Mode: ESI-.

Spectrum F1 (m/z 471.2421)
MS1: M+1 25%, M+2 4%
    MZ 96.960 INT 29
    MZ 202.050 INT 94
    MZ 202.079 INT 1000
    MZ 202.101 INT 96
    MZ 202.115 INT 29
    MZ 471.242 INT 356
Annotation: Tentatively CC(CCC(=O)O)C1CCC2C3CCC4CC(OS(=O)(=O)O)CCC4(C)C3CC(O)C12C or a related isomer (C24H40O7S, [M-H]-). tR 1219 s. CE 25.
Structure candidates for C24H40O7S [M-H]-, most likely first: Chenodeoxycholic acid sulfate, CC(CCC(=O)O)C1CCC2C3C(OS(=O)(=O)O)CC4CC(O)CCC4(C)C3CCC12C 8%; deoxycholic acid 12-sulfate, CC(CCC(=O)O)C1CCC2C3CCC4CC(O)CCC4(C)C3CC(OS(=O)(=O)O)C12C 7%; deoxycholic acid sulfate, CC(CCC(=O)OS(=O)(=O)O)C1CCC2C3C(O)CC4CCCCC4(C)C3CC(O)C12C 5%; CC(CCC(=O)O)C1CCC2C3CCC4CC(OS(=O)(=O)O)CCC4(C)C3CC(O)C12C 3%; not listed 77%

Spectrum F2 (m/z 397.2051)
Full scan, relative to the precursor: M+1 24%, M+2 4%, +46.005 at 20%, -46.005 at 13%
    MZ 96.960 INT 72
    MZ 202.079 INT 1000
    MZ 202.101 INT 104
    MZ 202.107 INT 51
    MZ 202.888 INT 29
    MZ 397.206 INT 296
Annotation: Formula candidates: C21H33O5S-, score 0.19. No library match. tR 1248 s. CE 25.

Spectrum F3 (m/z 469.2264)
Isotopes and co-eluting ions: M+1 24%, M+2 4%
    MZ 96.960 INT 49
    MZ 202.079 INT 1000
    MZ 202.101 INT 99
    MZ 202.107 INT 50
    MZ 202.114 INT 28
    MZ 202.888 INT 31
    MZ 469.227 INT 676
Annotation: Reads as magnesium adduct ion (MgC18H36N3O8Na-). tR 1261 s. CE 25.

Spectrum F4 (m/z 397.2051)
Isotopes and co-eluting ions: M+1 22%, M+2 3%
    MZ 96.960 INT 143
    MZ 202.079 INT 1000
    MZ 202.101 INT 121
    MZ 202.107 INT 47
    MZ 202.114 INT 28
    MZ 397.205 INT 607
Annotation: Formula candidates: C21H33O5S-, score 0.34. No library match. tR 1255 s. CE 25.

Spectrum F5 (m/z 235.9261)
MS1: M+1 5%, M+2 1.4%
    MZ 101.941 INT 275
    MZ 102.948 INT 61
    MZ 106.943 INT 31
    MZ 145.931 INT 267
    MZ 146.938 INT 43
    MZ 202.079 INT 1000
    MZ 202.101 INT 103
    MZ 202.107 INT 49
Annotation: Reads as inorganic or metal-containing ion. tR 1239 s. CE 25.

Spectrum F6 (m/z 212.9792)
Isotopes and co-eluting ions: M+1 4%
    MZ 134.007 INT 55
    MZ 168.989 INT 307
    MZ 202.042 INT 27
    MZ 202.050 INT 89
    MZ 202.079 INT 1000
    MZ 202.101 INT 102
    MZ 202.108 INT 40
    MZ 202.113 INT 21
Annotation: The ion is C4F7O2-. Some main peaks are unassigned, so the spectrum may be mixed. tR 1266 s. CE 25.

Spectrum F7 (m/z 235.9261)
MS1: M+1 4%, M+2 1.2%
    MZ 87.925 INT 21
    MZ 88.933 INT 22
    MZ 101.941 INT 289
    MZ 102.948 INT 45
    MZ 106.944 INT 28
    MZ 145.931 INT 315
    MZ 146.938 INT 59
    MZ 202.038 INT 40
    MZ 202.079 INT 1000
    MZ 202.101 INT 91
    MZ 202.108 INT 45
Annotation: Reads as inorganic or metal-containing ion. tR 1233 s. CE 25.

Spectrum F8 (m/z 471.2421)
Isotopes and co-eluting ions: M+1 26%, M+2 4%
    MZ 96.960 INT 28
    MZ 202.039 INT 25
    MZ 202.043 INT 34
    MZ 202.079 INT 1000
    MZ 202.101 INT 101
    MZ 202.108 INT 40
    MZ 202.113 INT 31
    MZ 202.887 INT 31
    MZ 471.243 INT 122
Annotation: Tentatively CC(CCC(=O)O)C1CCC2C3CCC4CC(OS(=O)(=O)O)CCC4(C)C3CC(O)C12C or a related isomer (C24H40O7S, [M-H]-). tR 1213 s. CE 25.
Structure candidates for C24H40O7S [M-H]-, most likely first: Chenodeoxycholic acid sulfate, CC(CCC(=O)O)C1CCC2C3C(OS(=O)(=O)O)CC4CC(O)CCC4(C)C3CCC12C 8%; deoxycholic acid 12-sulfate, CC(CCC(=O)O)C1CCC2C3CCC4CC(O)CCC4(C)C3CC(OS(=O)(=O)O)C12C 7%; deoxycholic acid sulfate, CC(CCC(=O)OS(=O)(=O)O)C1CCC2C3C(O)CC4CCCCC4(C)C3CC(O)C12C 5%; CC(CCC(=O)O)C1CCC2C3CCC4CC(OS(=O)(=O)O)CCC4(C)C3CC(O)C12C 3%; not listed 77%

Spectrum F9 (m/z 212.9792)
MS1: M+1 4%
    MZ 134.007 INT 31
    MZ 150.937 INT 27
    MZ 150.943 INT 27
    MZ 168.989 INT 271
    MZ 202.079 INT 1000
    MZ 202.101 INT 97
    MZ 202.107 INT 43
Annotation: The ion is C4F7O2-. Some main peaks are unassigned, so the spectrum may be mixed. tR 1250 s. CE 25.

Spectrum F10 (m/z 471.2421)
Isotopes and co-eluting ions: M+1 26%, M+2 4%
    MZ 96.960 INT 55 "HO4S-"
    MZ 202.025 INT 28
    MZ 202.037 INT 43
    MZ 202.050 INT 99
    MZ 202.079 INT 1000
    MZ 202.101 INT 98
    MZ 202.108 INT 29
    MZ 202.114 INT 44
    MZ 202.889 INT 21
    MZ 471.242 INT 533 "precursor"
Annotation: Best ion formula, uncertain: C24H39O7S-. tR 1228 s. CE 25.
Structure candidates for C24H40O7S [M-H]-, most likely first: Chenodeoxycholic acid sulfate, CC(CCC(=O)O)C1CCC2C3C(OS(=O)(=O)O)CC4CC(O)CCC4(C)C3CCC12C 8%; deoxycholic acid 12-sulfate, CC(CCC(=O)O)C1CCC2C3CCC4CC(O)CCC4(C)C3CC(OS(=O)(=O)O)C12C 7%; deoxycholic acid sulfate, CC(CCC(=O)OS(=O)(=O)O)C1CCC2C3C(O)CC4CCCCC4(C)C3CC(O)C12C 5%; CC(CCC(=O)O)C1CCC2C3CCC4CC(OS(=O)(=O)O)CCC4(C)C3CC(O)C12C 3%; not listed 77%

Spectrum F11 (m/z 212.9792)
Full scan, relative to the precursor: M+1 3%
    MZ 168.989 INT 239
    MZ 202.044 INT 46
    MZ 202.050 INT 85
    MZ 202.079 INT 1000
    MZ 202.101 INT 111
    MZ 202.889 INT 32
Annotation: The ion is C4F7O2-. Some main peaks are unassigned, so the spectrum may be mixed. tR 1232 s. CE 25.

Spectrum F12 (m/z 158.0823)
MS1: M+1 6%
    MZ 54.035 INT 107 "C3H4N-"
    MZ 55.056 INT 117 "C4H7-"
    MZ 75.875 INT 106
    MZ 114.092 INT 132 "C6H12NO-"
    MZ 118.048 INT 133
    MZ 158.082 INT 1000 "precursor"
Annotation: Ion C7H12NO3-, likely [M-H]- of C7H13NO3; structure open. tR 1212 s. CE 25.
Structure candidates for C7H13NO3 [M-H]-, most likely first: 2-(2,2-dimethylpropanoylamino)acetic acid, CC(C)(C)C(=O)NCC(=O)O 7%; tert-butyl(ethenoxy)carbamic acid, C=CON(C(=O)O)C(C)(C)C 6%; O=C(O)C1CNCC(CO)C1 (in silico) 3%; not listed 84%

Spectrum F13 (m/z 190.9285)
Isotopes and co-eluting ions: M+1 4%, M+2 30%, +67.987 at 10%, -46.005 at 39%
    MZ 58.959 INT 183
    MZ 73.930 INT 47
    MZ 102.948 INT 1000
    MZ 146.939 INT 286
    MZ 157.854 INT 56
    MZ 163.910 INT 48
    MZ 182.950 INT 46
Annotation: Reads as inorganic or metal-containing ion. tR 1240 s. CE 25.

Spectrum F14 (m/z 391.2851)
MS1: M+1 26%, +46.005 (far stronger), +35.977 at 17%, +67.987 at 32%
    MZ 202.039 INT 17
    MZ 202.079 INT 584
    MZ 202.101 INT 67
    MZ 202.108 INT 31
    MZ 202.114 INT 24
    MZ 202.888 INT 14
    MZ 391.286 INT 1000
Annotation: Best ion formula, uncertain: C24H39O4-. tR 1223 s. CE 25.

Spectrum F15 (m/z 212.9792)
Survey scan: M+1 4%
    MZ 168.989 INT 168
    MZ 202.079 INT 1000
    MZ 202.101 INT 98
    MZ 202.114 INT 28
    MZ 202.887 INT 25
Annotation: The ion is C4F7O2-. Some main peaks are unassigned, so the spectrum may be mixed. tR 1221 s. CE 25.

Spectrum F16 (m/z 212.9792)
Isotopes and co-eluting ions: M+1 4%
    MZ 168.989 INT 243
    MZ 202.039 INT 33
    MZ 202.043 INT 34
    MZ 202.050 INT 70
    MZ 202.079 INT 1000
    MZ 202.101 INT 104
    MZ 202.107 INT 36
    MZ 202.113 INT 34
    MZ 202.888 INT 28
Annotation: The ion is C4F7O2-. Some main peaks are unassigned, so the spectrum may be mixed. tR 1240 s. CE 25.

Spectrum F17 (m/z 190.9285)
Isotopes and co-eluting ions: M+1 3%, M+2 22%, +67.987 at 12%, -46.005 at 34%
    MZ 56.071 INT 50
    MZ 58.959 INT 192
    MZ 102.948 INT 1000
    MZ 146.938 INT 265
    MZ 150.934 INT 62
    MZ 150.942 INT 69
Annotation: Reads as inorganic or metal-containing ion. tR 1231 s. CE 25.

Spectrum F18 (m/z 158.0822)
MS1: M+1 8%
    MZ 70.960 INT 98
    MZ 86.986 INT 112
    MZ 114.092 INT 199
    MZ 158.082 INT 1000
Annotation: Ion C7H12NO3-, likely [M-H]- of C7H13NO3; structure open. tR 1267 s. CE 25.

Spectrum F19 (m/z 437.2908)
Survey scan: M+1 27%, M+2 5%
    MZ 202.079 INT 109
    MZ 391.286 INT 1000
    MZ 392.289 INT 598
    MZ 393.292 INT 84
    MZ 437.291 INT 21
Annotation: The ion is C25H41O6-. tR 1223 s. CE 25.

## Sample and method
Organism: Homo sapiens
Instrument: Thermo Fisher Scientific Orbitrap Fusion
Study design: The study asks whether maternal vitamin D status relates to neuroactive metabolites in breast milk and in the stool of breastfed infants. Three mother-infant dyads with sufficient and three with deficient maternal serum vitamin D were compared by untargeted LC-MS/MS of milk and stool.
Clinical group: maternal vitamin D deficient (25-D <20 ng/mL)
Extract: methanol
Material: infant stool
Sample metadata: sample source: Infant Stool MS Ionization; chromatography: Reversed phase; Phenomenex Luna C18 (100 mm x 1 mm, 3-micron, 100 angstrom Pore)
Project: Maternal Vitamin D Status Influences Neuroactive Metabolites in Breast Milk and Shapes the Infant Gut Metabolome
